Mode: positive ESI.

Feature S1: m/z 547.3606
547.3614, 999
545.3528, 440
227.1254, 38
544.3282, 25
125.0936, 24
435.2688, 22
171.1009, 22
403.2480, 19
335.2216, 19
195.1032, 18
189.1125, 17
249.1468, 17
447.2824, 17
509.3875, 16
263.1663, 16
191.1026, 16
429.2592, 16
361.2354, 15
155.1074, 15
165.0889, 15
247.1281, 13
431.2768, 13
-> Ion formula probably C30H52NaO7+. A better scan would help confirm this. tR 8.0 min.

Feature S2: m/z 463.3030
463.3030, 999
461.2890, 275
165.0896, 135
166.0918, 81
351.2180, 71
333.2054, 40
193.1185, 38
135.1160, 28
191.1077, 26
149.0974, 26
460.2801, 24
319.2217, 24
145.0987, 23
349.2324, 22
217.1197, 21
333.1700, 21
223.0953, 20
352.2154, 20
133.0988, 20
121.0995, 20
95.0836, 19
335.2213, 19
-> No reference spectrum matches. Formula: undetermined. Low-mass fragments fit 135.1160 C10H15+. tR 7.7 min.

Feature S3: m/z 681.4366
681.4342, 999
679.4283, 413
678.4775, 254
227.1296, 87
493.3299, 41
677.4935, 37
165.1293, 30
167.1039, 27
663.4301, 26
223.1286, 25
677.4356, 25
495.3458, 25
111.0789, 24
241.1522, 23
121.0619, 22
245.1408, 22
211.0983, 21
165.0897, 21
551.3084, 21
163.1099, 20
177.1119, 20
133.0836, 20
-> Ion formula probably C39H62NaO8+. A better scan would help confirm this. tR 8.1 min.

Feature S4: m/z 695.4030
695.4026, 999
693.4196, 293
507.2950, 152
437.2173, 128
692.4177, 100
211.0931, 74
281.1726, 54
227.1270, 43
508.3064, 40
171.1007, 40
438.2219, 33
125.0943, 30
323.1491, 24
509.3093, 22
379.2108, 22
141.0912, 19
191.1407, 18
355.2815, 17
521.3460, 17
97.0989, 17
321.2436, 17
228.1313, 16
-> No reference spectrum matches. Formula: undetermined. Low-mass fragments fit 141.0912 C8H13O2+, 97.0989 C7H13+. tR 8.0 min.

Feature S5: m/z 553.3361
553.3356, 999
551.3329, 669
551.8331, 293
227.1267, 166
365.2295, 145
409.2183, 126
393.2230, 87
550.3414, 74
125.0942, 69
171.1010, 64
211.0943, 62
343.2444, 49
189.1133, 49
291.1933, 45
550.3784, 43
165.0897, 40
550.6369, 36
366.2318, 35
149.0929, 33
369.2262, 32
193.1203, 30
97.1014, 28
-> Ion formula probably C28H50NaO9+. A better scan would help confirm this. tR 7.6 min.

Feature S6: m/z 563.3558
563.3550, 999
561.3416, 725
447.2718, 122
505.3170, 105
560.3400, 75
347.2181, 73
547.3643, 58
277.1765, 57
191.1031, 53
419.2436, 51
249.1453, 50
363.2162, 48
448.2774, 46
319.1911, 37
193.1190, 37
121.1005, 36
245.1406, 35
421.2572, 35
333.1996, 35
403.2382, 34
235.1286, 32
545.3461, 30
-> Ion formula probably C30H52NaO8+. A better scan would help confirm this. tR 7.7 min.

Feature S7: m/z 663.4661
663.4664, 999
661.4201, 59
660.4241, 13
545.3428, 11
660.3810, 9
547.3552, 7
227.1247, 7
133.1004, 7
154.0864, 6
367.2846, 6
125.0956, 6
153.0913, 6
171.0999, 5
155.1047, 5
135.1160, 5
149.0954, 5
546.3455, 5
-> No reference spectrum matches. Formula: undetermined. Low-mass fragments fit 154.0864 C8H12NO2+, 135.1160 C10H15+, 133.1004 C10H13+. tR 7.8 min.

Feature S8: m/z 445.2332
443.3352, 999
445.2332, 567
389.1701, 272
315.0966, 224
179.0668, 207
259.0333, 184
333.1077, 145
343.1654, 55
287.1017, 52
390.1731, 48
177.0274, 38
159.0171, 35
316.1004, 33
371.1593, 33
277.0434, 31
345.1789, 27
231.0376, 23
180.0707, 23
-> Ion formula probably C20H39NaO7P+. Class: Organic phosphonic acids and derivatives. (p = 0.90). tR 8.0 min.
Annotated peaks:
445.2332 = C20H39NaO7P+ precursor
389.1701 = C16H31NaO7P+ (loss of C4H8)
343.1654 = C17H28O5P+
333.1077 = C12H23NaO7P+
315.0966 = C12H21NaO6P+
287.1017 = C11H21NaO5P+
259.0333 = C8H13NaO6P+
179.0668 = C8H12NaO3+

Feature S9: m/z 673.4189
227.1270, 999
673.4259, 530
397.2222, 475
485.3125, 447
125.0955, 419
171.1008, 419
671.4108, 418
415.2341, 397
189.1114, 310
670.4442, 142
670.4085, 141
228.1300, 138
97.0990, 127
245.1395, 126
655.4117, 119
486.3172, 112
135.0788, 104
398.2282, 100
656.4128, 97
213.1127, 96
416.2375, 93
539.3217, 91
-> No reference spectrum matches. Ranked ion formulas (unconfirmed): C41H57N2O6+ 0.32. Low-mass fragments fit 97.0990 C7H13+. tR 8.0 min.

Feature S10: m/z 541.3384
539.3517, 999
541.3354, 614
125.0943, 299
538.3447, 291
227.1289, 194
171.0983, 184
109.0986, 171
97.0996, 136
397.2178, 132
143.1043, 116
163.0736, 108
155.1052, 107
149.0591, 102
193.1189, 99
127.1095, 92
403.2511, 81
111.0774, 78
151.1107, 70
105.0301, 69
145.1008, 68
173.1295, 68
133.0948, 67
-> Ion formula C29H49O9+; adduct and structure open. This ion alone may not settle the call. tR 7.6 min.

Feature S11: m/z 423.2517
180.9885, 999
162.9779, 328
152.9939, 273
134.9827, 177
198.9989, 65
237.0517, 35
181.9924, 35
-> [M+H]+ of C20H39O7P; best candidate, uncertain: dibutyl 2-dibutoxyphosphorylbutanedioate, CCCCOC(=O)CC(C(=O)OCCCC)P(=O)(OCCCC)OCCCC. A better scan would help confirm this. (p = 0.58). tR 8.0 min.
Candidates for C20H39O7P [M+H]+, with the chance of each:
dibutyl 2-dibutoxyphosphorylbutanedioate, CCCCOC(=O)CC(C(=O)OCCCC)P(=O)(OCCCC)OCCCC 58%
not listed 42%
Annotated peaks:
198.9989 = C4H8O7P+
180.9885 = C4H6O6P+
162.9779 = C4H4O5P+
152.9939 = C3H6O5P+
134.9827 = C3H4O4P+

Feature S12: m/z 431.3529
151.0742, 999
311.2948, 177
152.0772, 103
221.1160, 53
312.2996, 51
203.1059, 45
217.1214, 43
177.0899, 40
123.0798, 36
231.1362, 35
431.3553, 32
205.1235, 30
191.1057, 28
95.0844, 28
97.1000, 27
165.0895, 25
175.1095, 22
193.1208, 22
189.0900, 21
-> C28H47O3+; most likely C28H46O3 as [M+H]+. No structure assigned. (p = 0.83). tR 8.1 min.
Candidates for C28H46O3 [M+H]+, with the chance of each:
Cc1c(O)cc2c(c1C)OC(C)(C(=O)CCC(C)CCCC(C)CCCC(C)C)CC2 (in silico) 8%
Cc1c(O)cc2c(c1C)OC(C)(CCCC(C)CCCC(C)CCCC(C)C)CC2=O 4%
not listed 88%
Annotated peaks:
311.2948 = C20H39O2+
221.1160 = C13H17O3+
217.1214 = C14H17O2+
203.1059 = C13H15O2+
177.0899 = C11H13O2+
151.0742 = C9H11O2+

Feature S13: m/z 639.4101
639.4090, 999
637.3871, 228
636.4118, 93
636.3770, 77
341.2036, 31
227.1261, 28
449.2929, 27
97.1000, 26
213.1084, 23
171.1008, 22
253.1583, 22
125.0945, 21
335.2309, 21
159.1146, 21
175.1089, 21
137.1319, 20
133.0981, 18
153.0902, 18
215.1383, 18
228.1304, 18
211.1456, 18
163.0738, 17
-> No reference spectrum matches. Formula: undetermined. Low-mass fragments fit 137.1319 C10H17+, 97.1000 C7H13+. tR 7.7 min.

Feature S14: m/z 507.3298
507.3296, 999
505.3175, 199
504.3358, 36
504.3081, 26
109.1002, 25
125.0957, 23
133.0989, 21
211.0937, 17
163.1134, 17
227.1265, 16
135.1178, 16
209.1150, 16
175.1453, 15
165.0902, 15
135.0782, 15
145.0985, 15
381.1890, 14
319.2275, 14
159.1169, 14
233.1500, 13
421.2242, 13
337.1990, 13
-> Ion formula probably C27H48NaO7+. A better scan would help confirm this. tR 7.7 min.

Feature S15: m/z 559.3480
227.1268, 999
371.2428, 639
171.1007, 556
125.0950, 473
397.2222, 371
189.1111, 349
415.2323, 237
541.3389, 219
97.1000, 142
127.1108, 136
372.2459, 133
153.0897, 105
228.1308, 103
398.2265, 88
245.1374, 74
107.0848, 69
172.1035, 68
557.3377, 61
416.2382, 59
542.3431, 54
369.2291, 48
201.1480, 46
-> Ion formula probably C29H51O10+. tR 7.6 min.
Annotated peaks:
415.2323 = C21H35O8+
397.2222 = C21H33O7+
371.2428 = C20H35O6+
245.1374 = C12H21O5+
227.1268 = C12H19O4+
201.1480 = C11H21O3+
189.1111 = C9H17O4+
171.1007 = C9H15O3+
153.0897 = C9H13O2+
127.1108 = C8H15O+
125.0950 = C8H13O+
107.0848 = C8H11+
97.1000 = C7H13+

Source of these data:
Organism: Homo sapiens
Mass spectrometer: maXis
Study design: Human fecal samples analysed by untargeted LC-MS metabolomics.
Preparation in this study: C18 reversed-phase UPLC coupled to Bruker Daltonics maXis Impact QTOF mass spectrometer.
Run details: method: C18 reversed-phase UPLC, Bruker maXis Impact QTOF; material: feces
Study: ONR - Human- QTOF
MassIVE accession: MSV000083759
